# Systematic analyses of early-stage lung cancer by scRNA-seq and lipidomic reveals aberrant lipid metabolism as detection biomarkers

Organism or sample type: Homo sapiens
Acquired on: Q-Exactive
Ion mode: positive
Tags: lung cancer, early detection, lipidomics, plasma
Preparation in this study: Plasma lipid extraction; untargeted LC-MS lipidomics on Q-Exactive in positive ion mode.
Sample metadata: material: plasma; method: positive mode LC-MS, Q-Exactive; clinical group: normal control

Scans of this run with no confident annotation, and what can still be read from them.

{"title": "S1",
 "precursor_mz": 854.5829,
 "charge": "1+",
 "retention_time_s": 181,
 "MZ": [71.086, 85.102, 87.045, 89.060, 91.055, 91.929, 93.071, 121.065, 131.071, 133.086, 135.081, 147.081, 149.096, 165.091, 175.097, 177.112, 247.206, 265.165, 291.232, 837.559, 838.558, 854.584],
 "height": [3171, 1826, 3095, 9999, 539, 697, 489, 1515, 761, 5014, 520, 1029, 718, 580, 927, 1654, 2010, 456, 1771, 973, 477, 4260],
 "annotation": ["C5H11+", "C6H13+", "C4H7O2+", "C4H9O2+", "C7H7+", "", "C7H9+", "C8H9O+", "C6H11O3+", "C6H13O3+", "C9H11O+", "C10H11O+", "C10H13O+", "C10H13O2+", "C8H15O4+", "C8H17O4+", "C17H27O+", "C12H25O6+", "C19H31O2+", "C43H81O15+", "C42H80NO15+", "C43H84NO15+ precursor"]}
Result: Tentatively CCCCCCCCCc1ccc(OCCOCCOCCOCCOCCOCCOCCOCCOCCOCCOCCOCCOCCOCCO)cc1 or a related isomer (C43H80O15, [M+NH4]+). Estimated probability 0.52.
Ranked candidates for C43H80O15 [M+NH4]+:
CCCCCCCCCc1ccc(OCCOCCOCCOCCOCCOCCOCCOCCOCCOCCOCCOCCOCCOCCO)cc1, p=0.33
CCC(C)CCC(CC)c1ccc(OCCOCCOCCOCCOCCOCCOCCOCCOCCOCCOCCOCCOCCOCCO)cc1, p=0.06
CCCCCCC(C)(C)c1ccc(OCCOCCOCCOCCOCCOCCOCCOCCOCCOCCOCCOCCOCCOCCO)cc1, p=0.04
something else, p=0.57

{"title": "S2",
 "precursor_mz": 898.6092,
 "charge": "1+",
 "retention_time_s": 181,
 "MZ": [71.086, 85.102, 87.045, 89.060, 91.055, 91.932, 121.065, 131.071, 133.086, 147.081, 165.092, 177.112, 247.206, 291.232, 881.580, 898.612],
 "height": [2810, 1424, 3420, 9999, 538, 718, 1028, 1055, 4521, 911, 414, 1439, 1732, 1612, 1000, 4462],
 "annotation": ["C5H11+", "C6H13+", "C4H7O2+", "C4H9O2+", "C7H7+", "", "C8H9O+", "C6H11O3+", "C6H13O3+", "C10H11O+", "C10H13O2+", "C8H17O4+", "C17H27O+", "C19H31O2+", "C45H85O16+", "C45H88NO16+ precursor"]}
Result: Tentatively CCCCCCCCCc1ccc(OCCOCCOCCOCCOCCOCCOCCOCCOCCOCCOCCOCCOCCOCCOCCO)cc1 or a related isomer (C45H84O16, [M+NH4]+). Likely class: Phenol ethers. Estimated probability 0.53.
Ranked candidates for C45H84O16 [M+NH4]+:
CCCCCCCCCc1ccc(OCCOCCOCCOCCOCCOCCOCCOCCOCCOCCOCCOCCOCCOCCOCCO)cc1, p=0.38
CCCCCCCCCc1ccccc1OCCOCCOCCOCCOCCOCCOCCOCCOCCOCCOCCOCCOCCOCCOCCO, p=0.06
CCC(C)CCC(CC)c1ccc(OCCOCCOCCOCCOCCOCCOCCOCCOCCOCCOCCOCCOCCOCCOCCO)cc1, p=0.04
CCCCCCC(C)(C)c1ccc(OCCOCCOCCOCCOCCOCCOCCOCCOCCOCCOCCOCCOCCOCCOCCO)cc1, p=0.04
CCCCCC(C)(CC)c1ccc(OCCOCCOCCOCCOCCOCCOCCOCCOCCOCCOCCOCCOCCOCCOCCO)cc1, p=0.03
something else, p=0.45

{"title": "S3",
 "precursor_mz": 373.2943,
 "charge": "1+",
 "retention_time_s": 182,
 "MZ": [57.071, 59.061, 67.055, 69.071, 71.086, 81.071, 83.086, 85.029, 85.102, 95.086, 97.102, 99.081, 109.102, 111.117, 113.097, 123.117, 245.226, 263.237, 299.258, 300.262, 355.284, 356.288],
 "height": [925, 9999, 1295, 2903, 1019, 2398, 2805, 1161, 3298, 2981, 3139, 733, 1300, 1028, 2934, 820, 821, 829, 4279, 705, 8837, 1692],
 "annotation": ["C4H9+", "", "C5H7+", "C5H9+", "C5H11+", "C6H9+", "C6H11+", "C4H5O2+", "C6H13+", "C7H11+", "C7H13+", "C6H11O+", "C8H13+", "C8H15+", "C7H13O+", "C9H15+", "C18H29+", "C18H31O+", "C18H35O3+", "", "C21H39O4+", ""]}
Result: Composition C21H41O5+; not identified further. Estimated probability 1.00.

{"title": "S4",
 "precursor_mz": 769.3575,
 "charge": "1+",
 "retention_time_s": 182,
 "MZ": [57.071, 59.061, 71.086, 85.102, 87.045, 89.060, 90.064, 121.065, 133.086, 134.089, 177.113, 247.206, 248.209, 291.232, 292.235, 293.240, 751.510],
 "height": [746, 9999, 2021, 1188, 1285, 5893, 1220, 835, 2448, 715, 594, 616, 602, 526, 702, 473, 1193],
 "annotation": ["C4H9+", "C2H7N2+", "C5H11+", "C6H13+", "C4H7O2+", "", "", "C8H9O+", "", "", "", "", "", "", "", "", ""]}
Result: Tentative composition C39H50N6NaO9+. The call may need more than this one scan. Estimated probability 0.53.

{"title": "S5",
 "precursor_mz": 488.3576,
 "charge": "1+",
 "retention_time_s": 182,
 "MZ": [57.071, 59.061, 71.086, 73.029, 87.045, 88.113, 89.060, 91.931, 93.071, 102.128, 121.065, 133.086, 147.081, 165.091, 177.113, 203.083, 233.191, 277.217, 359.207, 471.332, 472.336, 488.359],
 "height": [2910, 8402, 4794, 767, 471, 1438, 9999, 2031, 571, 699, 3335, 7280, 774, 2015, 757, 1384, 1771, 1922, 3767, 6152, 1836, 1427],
 "annotation": ["C4H9+ (*C(C)(C)C)", "", "C5H11+ (*CC(C)(C)C)", "C3H5O2+", "C4H7O2+", "", "", "", "C7H9+", "", "C8H9O+", "", "C10H11O+", "C10H13O2+", "", "", "C16H25O+ (*CCOc1ccc(C(C)(C)CC(C)(C)C)cc1)", "", "C18H31O7+ (*c1ccc(OCCOCCOCCOCCOCCOCCO)cc1)", "C26H47O7+", "", "C26H50NO7+ precursor"]}
Result: Likely CC(C)(C)CC(C)(C)c1ccc(OCCOCCOCCOCCOCCOCCO)cc1 (C26H46O7, [M+NH4]+). Likely class: Benzene and substituted derivatives. Estimated probability 0.77.
Ranked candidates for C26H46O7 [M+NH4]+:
CC(C)(C)CC(C)(C)c1ccc(OCCOCCOCCOCCOCCOCCO)cc1, p=0.77
something else, p=0.23

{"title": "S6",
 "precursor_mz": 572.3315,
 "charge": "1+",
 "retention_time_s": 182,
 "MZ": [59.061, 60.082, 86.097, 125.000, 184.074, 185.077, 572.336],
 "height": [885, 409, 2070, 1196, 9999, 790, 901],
 "annotation": ["", "C3H10N+", "C5H12N+", "C2H6O4P+", "", "", "C29H51NO8P+ precursor"]}
Result: Tentative composition C29H51NO8P+. This ion alone may not settle the call. Estimated probability 0.62.

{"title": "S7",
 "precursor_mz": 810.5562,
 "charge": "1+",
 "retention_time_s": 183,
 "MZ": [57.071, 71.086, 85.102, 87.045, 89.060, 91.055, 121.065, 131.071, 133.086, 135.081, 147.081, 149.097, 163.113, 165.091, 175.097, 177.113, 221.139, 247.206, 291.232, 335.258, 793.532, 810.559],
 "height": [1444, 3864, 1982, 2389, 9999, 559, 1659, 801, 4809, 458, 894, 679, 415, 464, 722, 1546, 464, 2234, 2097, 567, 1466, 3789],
 "annotation": ["C4H9+", "C5H11+", "C6H13+", "C4H7O2+", "C4H9O2+", "C7H7+", "C8H9O+", "C6H11O3+", "C6H13O3+", "C9H11O+", "C10H11O+", "C10H13O+", "C11H15O+", "C10H13O2+", "C8H15O4+", "C8H17O4+", "C10H21O5+", "C17H27O+", "C19H31O2+", "C21H35O3+", "C41H77O14+", "C41H80NO14+ precursor"]}
Result: Tentatively CCCCCCCCCc1ccc(OCCOCCOCCOCCOCCOCCOCCOCCOCCOCCOCCOCCOCCO)cc1 or a related isomer (C41H76O14, [M+NH4]+). Estimated probability 0.52.
Ranked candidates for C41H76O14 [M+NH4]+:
CCCCCCCCCc1ccc(OCCOCCOCCOCCOCCOCCOCCOCCOCCOCCOCCOCCOCCO)cc1, p=0.23
CCCCCCC(C)(C)c1ccc(OCCOCCOCCOCCOCCOCCOCCOCCOCCOCCOCCOCCOCCO)cc1, p=0.05
CCC(C)CCC(CC)c1ccc(OCCOCCOCCOCCOCCOCCOCCOCCOCCOCCOCCOCCOCCO)cc1, p=0.05
CCCCCC(C)(CC)c1ccc(OCCOCCOCCOCCOCCOCCOCCOCCOCCOCCOCCOCCOCCO)cc1, p=0.03
something else, p=0.64

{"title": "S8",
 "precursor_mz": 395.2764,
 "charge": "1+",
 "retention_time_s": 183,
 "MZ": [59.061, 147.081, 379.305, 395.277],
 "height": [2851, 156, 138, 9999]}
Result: Composition C21H40NaO5+; not identified further. This ion alone may not settle the call.

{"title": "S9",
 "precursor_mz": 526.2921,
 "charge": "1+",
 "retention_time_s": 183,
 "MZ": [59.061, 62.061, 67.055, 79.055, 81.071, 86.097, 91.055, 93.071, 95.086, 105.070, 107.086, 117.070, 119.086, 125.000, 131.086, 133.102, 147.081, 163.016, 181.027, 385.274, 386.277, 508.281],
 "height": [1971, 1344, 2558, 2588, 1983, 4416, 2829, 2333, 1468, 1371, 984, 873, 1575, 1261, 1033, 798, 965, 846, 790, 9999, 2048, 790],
 "annotation": ["", "C2H8NO+", "C5H7+", "C6H7+", "C6H9+", "C5H12N+", "C7H7+", "C7H9+", "C7H11+", "C8H9+", "C8H11+", "C9H9+", "C9H11+", "C2H6O4P+", "C10H11+", "C10H13+", "C10H11O+", "C5H8O4P+", "C5H10O5P+", "", "", "C27H43NO6P+"]}
Result: Composition C27H45NO7P+; not identified further. Likely class: Glycerophospholipids. Estimated probability 1.00.

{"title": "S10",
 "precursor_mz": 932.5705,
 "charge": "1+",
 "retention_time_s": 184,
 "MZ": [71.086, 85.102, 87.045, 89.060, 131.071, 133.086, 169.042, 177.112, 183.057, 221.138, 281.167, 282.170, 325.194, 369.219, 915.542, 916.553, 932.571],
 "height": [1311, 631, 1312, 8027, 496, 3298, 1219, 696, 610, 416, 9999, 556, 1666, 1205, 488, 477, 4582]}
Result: By mass alone: 89.060 C4H9O2+, 87.045 C4H7O2+, 85.102 C6H13+, 71.086 C5H11+. Commonly read as 89.060 (polyethylene glycol unit), though other structures fit.

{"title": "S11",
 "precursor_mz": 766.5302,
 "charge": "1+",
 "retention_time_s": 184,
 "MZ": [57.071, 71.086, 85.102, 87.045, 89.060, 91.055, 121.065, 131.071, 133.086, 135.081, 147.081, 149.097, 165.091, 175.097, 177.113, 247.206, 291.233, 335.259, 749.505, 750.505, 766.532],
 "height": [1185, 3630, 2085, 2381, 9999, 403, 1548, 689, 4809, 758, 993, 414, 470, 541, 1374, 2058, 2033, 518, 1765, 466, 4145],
 "annotation": ["C4H9+", "C5H11+", "C6H13+", "C4H7O2+", "C4H9O2+", "C7H7+", "C8H9O+", "C6H11O3+", "C6H13O3+", "C9H11O+", "C10H11O+", "C10H13O+", "C10H13O2+", "C8H15O4+", "C8H17O4+", "C17H27O+", "C19H31O2+", "C21H35O3+", "C39H73O13+", "C38H72NO13+", "C39H76NO13+ precursor"]}
Result: Tentatively CCCCCCCCCc1ccc(OCCOCCOCCOCCOCCOCCOCCOCCOCCOCCOCCOCCO)cc1 or a related isomer (C39H72O13, [M+NH4]+). Estimated probability 0.52.
Ranked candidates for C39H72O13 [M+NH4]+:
CCCCCCCCCc1ccc(OCCOCCOCCOCCOCCOCCOCCOCCOCCOCCOCCOCCO)cc1, p=0.33
CCCCCCC(C)(C)c1ccc(OCCOCCOCCOCCOCCOCCOCCOCCOCCOCCOCCOCCO)cc1, p=0.04
something else, p=0.63

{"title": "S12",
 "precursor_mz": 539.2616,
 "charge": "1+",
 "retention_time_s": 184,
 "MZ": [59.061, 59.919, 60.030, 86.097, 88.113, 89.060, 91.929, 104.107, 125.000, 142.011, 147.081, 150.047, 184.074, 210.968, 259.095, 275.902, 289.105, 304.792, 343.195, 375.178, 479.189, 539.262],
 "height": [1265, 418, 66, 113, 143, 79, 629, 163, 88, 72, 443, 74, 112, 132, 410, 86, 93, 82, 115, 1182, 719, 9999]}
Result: By mass alone: 104.107 C5H14NO+, 89.060 C4H9O2+, 88.113 C5H14N+, 86.097 C5H12N+, 59.061 C2H7N2+.

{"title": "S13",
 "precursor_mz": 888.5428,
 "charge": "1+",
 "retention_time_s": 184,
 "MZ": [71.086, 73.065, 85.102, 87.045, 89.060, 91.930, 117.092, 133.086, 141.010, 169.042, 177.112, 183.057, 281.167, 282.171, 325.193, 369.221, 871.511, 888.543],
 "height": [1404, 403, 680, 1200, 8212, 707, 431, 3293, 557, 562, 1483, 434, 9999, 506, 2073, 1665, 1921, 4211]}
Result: By mass alone: 89.060 C4H9O2+, 87.045 C4H7O2+, 85.102 C6H13+, 71.086 C5H11+. Commonly read as 89.060 (polyethylene glycol unit), though other structures fit.

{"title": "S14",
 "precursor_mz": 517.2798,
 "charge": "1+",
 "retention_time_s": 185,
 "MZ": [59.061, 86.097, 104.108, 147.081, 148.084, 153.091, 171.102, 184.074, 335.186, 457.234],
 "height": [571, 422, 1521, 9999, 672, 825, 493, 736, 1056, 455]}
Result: By mass alone: 104.108 C5H14NO+, 59.061 C2H7N2+. Commonly read as 104.108 (choline), though other structures fit.

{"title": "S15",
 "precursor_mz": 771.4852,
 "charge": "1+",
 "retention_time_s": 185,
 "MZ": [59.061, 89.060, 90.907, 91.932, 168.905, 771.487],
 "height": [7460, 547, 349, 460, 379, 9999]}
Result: Composition C39H72NaO13+; not identified further. This ion alone may not settle the call.
